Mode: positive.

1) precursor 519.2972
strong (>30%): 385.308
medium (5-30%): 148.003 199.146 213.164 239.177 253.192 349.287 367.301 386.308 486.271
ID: Composition C26H47O8S+; not identified further. Some main peaks are unassigned, so the spectrum may be mixed. Eluted at 281 s.

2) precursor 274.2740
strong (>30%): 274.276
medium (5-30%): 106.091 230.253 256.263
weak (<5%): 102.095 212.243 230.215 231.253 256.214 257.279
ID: Composition C16H36NO2+; not identified further. This scan alone may not settle the call. Estimated probability 0.96. Eluted at 283 s.
Peaks:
  256.263: C16H34NO+ loss of H2O
  274.276: C16H36NO2+ precursor
Candidates, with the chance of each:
  Palmitic acid, CCCCCCCCCCCCCCCC(=O)O as [M+NH4]+, p=20%
  Lauryldiethanolamine, CCCCCCCCCCCCN(CCO)CCO as [M+H]+, p=4%
  something else, p=76%

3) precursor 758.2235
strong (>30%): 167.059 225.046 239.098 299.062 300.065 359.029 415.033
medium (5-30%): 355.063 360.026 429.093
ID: Likely siloxane background ion. Estimated probability 0.95. Eluted at 285 s.

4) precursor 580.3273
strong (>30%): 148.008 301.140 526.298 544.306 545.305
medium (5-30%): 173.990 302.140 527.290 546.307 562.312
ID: C29H51NNaO7S+; most likely C29H51NO7S as [M+Na]+. No structure assigned. Likely class: Steroids and steroid derivatives. Estimated probability 0.92. Eluted at 296 s.
Peaks:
  562.312: C29H49NNaO6S+ loss of H2O

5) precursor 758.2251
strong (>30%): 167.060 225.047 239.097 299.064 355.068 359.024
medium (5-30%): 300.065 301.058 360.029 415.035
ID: Likely siloxane background ion. Estimated probability 0.95. Eluted at 303 s.

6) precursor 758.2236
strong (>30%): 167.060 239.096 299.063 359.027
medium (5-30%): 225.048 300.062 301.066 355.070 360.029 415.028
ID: Likely siloxane background ion. Estimated probability 0.95. Eluted at 305 s.

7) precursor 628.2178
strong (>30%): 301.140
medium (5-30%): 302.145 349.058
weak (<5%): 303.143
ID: Formula candidates: C35H34NO10+, score 0.20. Eluted at 306 s.

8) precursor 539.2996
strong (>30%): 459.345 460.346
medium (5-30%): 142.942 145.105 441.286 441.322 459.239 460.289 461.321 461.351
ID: C27H48NaO7S+; most likely C27H48O7S as [M+Na]+. No structure assigned. Likely class: Steroids and steroid derivatives. Estimated probability 0.76. Eluted at 327 s.
Peaks:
  142.942: C2NaO4S+
  145.105: C8H17S+
  459.345: C27H48NaO4+ loss of SO3
  461.321: C26H46NaO5+ loss of CH2O2S

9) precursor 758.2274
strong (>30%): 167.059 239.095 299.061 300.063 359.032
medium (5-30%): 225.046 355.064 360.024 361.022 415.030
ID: Likely siloxane background ion. This scan alone may not settle the call. Estimated probability 0.93. Eluted at 334 s.

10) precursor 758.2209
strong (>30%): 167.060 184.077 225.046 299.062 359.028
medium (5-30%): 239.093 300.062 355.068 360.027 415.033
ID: Likely siloxane background ion. Estimated probability 0.95. Eluted at 396 s.

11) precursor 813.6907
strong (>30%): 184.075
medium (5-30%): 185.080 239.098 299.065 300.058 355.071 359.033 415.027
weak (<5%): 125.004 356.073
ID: Probably SM 42:2;O2, C47H93N2O6P, as [M+H]+. Another ion of the same compound would help confirm this. Estimated probability 0.74. Eluted at 416 s.
Peaks:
  184.075: C12H10NO+

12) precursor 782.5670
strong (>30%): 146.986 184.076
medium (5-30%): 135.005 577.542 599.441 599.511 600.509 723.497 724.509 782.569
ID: Probably PC 36:4, C44H80NO8P, as [M+H]+. Estimated probability 0.88. Eluted at 459 s.
Peaks:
  184.076: C12H10NO+
  599.441: C34H64O6P+ loss of C10H17NO2
  723.497: C41H72O8P+ loss of C3H9N
  782.569: C44H81NO8P+ precursor

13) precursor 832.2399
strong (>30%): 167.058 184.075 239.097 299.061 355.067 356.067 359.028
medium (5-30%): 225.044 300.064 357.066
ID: Likely siloxane background ion. Estimated probability 0.95. Eluted at 469 s.

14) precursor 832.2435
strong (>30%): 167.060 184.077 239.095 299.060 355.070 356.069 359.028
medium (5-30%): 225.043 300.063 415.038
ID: Likely siloxane background ion. Estimated probability 0.95. Eluted at 500 s.

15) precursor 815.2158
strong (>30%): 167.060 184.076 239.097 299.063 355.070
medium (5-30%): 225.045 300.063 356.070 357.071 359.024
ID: Likely siloxane background ion. This scan alone may not settle the call. Estimated probability 0.93. Eluted at 509 s.

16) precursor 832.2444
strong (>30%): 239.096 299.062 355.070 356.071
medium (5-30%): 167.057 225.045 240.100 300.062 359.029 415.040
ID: Likely siloxane background ion. Estimated probability 0.95. Eluted at 533 s.

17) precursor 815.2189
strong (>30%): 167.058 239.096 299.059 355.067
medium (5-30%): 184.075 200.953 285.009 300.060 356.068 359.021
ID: Likely siloxane background ion. Estimated probability 0.95. Eluted at 544 s.

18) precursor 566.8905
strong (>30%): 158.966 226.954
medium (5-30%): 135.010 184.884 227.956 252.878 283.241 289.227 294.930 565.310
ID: Likely inorganic or metal-containing ion. Estimated probability 0.80. Eluted at 550 s.

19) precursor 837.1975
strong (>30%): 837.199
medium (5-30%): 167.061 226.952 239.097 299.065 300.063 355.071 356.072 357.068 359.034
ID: Tentative composition C42H38NaO17+. Another ion of the same compound would help confirm this. Estimated probability 0.72. Eluted at 555 s.
Peaks:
  299.065: C18H12NaO3+
  837.199: C42H38NaO17+ precursor

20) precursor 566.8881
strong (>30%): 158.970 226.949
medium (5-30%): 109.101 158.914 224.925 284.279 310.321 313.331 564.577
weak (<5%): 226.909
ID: Likely salt cluster ion: C8H8O16Na9+. Estimated probability 0.57. Eluted at 563 s.

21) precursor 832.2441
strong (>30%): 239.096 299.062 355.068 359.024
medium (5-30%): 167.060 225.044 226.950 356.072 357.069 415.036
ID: Likely siloxane background ion. Estimated probability 0.95. Eluted at 565 s.

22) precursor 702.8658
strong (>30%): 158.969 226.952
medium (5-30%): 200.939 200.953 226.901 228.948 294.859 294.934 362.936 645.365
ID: Likely salt cluster ion: C10O10F15Na6+. Estimated probability 0.64. Eluted at 575 s.

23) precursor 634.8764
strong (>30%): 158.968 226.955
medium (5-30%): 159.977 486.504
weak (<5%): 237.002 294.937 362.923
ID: Likely inorganic or metal-containing ion. Estimated probability 0.80. Eluted at 576 s.

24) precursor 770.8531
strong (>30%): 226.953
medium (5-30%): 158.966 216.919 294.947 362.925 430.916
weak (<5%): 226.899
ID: Likely salt cluster ion: C11H7O18F6Na10+. This scan alone may not settle the call. Estimated probability 0.88. Eluted at 578 s.

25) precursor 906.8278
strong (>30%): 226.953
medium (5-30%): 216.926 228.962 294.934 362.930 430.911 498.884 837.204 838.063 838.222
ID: Likely salt cluster ion: C13H13O26Na14+. This scan alone may not settle the call. Estimated probability 0.88. Eluted at 579 s.

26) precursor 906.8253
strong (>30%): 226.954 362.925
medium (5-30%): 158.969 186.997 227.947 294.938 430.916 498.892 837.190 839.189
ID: Likely salt cluster ion: C13H13O26Na14+. Estimated probability 0.90. Eluted at 582 s.

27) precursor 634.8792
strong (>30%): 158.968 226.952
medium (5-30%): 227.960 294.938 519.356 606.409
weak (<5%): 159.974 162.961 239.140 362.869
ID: Likely inorganic or metal-containing ion. Estimated probability 0.80. Eluted at 586 s.

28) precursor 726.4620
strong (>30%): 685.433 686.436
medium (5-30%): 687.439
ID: Tentative composition C32H74NO12P2+. Another ion of the same compound would help confirm this. Eluted at 587 s.

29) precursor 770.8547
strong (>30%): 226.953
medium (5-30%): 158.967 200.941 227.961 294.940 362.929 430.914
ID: Likely salt cluster ion: C11H7O18F6Na10+. Estimated probability 0.90. Eluted at 595 s.

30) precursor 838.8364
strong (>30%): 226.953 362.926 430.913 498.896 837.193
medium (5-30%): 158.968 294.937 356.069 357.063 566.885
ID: Likely salt cluster ion: C12H12O24Na13+. Estimated probability 0.71. Eluted at 595 s.

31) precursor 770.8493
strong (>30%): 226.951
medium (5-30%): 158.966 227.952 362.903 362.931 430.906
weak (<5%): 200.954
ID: Likely salt cluster ion: C11H7O18F6Na10+. Estimated probability 0.90. Eluted at 597 s.

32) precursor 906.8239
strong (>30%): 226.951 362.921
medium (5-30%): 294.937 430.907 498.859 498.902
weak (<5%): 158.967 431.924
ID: Likely salt cluster ion: C13H13O26Na14+. Estimated probability 0.90. Eluted at 600 s.

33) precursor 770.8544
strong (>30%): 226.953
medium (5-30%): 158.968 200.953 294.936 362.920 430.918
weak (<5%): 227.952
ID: Likely salt cluster ion: C11H7O18F6Na10+. This scan alone may not settle the call. Estimated probability 0.88. Eluted at 604 s.

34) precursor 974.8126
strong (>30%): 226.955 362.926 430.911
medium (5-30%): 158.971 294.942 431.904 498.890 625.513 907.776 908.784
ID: Likely salt cluster ion: C14H14O28Na15+. Estimated probability 0.67. Eluted at 609 s.

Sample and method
Source given for the study: animalia
MS platform: maXis
Preparation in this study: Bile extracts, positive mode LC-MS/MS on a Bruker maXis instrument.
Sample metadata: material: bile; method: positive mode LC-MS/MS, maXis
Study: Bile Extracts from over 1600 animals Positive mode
